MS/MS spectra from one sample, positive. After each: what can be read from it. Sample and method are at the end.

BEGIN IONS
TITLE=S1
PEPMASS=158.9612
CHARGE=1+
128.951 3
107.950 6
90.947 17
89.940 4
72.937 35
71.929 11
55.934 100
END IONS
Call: Reads as inorganic or metal-containing ion. RT 0.5 min.

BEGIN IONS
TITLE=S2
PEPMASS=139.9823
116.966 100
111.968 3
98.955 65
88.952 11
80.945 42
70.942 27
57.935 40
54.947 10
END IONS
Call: Reads as inorganic or metal-containing ion. RT 0.6 min.

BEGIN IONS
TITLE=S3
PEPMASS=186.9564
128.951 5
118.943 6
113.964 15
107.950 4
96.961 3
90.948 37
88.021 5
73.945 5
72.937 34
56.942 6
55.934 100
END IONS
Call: Reads as inorganic or metal-containing ion. RT 0.6 min.

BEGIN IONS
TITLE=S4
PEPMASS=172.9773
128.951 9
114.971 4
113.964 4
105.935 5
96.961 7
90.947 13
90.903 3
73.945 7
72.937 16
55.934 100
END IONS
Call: Reads as inorganic or metal-containing ion. RT 0.6 min.

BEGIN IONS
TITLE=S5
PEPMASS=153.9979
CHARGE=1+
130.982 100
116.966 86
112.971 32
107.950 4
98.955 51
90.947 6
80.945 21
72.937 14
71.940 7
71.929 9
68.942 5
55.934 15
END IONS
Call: Reads as inorganic or metal-containing ion. RT 0.6 min.

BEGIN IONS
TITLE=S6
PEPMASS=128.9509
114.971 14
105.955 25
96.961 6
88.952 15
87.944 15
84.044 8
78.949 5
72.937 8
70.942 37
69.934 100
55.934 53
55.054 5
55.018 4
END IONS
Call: Reads as inorganic or metal-containing ion. RT 0.6 min.

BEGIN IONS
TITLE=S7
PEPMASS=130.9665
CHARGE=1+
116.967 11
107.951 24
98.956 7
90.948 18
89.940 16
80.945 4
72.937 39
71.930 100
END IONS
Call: Reads as inorganic or metal-containing ion. RT 0.6 min.

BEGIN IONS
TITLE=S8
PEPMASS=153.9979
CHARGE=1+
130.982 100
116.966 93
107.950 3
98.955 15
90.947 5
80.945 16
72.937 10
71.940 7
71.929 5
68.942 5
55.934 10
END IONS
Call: Reads as inorganic or metal-containing ion. RT 0.6 min.

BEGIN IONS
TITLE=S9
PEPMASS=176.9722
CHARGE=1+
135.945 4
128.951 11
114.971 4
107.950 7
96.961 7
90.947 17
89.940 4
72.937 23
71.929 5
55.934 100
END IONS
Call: Reads as inorganic or metal-containing ion. RT 0.6 min.

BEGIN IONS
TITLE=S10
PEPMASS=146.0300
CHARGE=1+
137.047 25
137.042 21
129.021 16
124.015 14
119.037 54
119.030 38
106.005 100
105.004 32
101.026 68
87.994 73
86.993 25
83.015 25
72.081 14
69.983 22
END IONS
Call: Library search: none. No confident formula. RT 0.7 min.

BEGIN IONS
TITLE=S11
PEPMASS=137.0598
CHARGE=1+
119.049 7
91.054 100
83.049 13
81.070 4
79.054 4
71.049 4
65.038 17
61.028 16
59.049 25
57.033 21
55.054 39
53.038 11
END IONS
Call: Composition C8H9O2+; not identified further. This scan alone may not settle the call. RT 0.9 min.
Annotated peaks: 53.038 = C4H5+ loss of C4H4O2 | 55.054 = C4H7+ loss of C4H2O2 | 57.033 = C3H5O+ loss of C5H4O | 61.028 = C2H5O2+ loss of C6H4 | 65.038 = C5H5+ loss of C3H4O2 | 71.049 = C4H7O+ loss of C4H2O | 83.049 = C5H7O+ loss of C3H2O | 91.054 = C7H7+ loss of CH2O2 | 119.049 = C8H7O+ loss of H2O

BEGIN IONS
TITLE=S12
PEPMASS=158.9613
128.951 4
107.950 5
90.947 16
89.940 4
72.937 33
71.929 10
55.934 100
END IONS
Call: Reads as inorganic or metal-containing ion. RT 0.9 min.

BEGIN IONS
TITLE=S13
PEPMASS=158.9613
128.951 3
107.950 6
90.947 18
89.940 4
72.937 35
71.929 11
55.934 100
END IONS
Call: Reads as inorganic or metal-containing ion. RT 0.9 min.

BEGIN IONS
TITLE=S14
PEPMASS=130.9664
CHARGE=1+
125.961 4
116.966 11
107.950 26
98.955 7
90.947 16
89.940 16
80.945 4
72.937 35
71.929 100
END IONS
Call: Reads as inorganic or metal-containing ion. RT 1.0 min.

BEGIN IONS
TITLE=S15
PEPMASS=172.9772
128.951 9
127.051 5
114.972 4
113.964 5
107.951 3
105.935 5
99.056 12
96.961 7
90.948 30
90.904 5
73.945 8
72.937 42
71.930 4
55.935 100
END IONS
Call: Reads as inorganic or metal-containing ion. RT 1.0 min.

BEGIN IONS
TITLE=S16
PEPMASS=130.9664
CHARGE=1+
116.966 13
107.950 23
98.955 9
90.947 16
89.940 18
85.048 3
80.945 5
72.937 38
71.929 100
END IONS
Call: Reads as inorganic or metal-containing ion. RT 1.0 min.

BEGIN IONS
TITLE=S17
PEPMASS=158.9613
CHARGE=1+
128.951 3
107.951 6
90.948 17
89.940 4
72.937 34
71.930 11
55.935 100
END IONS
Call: Reads as inorganic or metal-containing ion. RT 1.0 min.

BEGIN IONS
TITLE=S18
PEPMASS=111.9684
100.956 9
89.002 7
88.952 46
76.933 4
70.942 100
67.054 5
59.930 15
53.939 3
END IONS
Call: Reads as inorganic or metal-containing ion. RT 1.1 min.

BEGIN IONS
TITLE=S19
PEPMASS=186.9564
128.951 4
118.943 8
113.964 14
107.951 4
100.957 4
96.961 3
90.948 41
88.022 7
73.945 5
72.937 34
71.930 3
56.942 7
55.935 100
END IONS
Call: Reads as inorganic or metal-containing ion. RT 1.1 min.

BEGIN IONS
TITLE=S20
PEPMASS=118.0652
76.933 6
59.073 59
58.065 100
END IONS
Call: Composition C8H8N+; not identified further. RT 1.1 min.

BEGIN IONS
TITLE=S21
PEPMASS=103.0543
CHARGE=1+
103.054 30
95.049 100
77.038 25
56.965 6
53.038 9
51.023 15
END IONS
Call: Composition C8H7+; not identified further. Much of the strong signal is not assigned to this ion. RT 1.1 min.

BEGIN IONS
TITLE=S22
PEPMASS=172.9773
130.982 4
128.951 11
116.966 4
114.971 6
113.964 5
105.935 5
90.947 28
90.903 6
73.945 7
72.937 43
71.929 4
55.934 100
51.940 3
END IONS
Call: Reads as inorganic or metal-containing ion. RT 1.1 min.

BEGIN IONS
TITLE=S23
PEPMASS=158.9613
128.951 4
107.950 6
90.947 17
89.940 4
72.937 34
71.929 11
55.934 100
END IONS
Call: Reads as inorganic or metal-containing ion. RT 1.1 min.

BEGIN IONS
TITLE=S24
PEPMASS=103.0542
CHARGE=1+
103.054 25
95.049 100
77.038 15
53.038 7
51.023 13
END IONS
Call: Composition C8H7+; not identified further. Much of the strong signal is not assigned to this ion. RT 1.1 min.

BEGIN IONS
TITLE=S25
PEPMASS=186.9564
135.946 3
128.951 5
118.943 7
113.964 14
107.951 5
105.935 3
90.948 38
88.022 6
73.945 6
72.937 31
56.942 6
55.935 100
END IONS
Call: Reads as inorganic or metal-containing ion. RT 1.2 min.

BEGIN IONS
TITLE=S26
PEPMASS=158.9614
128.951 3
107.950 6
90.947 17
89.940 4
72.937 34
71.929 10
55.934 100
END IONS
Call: Reads as inorganic or metal-containing ion. RT 1.2 min.

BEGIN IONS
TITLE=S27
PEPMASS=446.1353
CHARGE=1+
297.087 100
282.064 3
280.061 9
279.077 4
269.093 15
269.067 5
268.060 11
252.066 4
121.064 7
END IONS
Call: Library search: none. No confident formula. Fragments with one fitting formula: 121.064 C8H9O+. RT 1.2 min.

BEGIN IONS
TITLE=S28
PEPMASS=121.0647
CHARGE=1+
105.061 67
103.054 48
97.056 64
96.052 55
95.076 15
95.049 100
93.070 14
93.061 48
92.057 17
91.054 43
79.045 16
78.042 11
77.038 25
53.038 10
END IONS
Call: Composition C8H9O+; not identified further. Much of the strong signal is not assigned to this ion. RT 1.2 min.

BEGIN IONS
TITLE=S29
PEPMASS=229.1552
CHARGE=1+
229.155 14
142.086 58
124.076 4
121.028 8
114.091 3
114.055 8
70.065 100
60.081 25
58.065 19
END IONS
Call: Tentatively Tmap, CC(C(=O)N1CCCC1C(=O)[O-])[N+](C)(C)C (C11H21N2O3, [M]+). Class: Carboxylic acids and derivatives. RT 1.2 min.
Annotated peaks: 58.065 = C3H8N+ loss of C8H13NO3 | 60.081 = C3H10N+ loss of C8H11NO3 | 70.065 = C4H8N+ loss of C7H13NO3 | 114.055 = C5H8NO2+ loss of C6H13NO | 121.028 = C7H5O2+ loss of C4H16N2O | 142.086 = C7H12NO2+ loss of C4H9NO | 229.155 = C11H21N2O3+ precursor
Ranked candidates for C11H20N2O3 [M]+: Tmap, CC(C(=O)N1CCCC1C(=O)[O-])[N+](C)(C)C (0.69) | not listed (0.31)

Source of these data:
Sample origin: Piper
Instrument: Orbitrap ID-X
Preparation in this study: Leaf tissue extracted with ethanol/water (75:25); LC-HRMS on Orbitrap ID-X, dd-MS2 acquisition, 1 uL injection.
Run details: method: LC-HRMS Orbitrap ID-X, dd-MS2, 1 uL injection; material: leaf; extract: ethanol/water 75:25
Project: Piper Plants LC-HRMS Screening
Accession: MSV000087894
